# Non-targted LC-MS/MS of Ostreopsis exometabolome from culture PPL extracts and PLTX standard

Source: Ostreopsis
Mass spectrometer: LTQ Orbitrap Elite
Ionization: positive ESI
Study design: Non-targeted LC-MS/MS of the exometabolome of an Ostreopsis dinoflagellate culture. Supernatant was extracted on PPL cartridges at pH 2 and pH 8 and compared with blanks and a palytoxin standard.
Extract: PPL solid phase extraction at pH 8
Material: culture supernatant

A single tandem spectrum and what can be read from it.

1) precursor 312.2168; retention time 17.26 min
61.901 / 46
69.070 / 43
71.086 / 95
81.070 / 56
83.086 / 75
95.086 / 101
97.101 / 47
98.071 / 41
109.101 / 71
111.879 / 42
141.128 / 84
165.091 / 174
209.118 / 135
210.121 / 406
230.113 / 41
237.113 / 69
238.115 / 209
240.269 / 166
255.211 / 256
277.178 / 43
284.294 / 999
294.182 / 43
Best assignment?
Likely formula C17H26O4 ([M+NH4]+, ion C17H30NO4+).
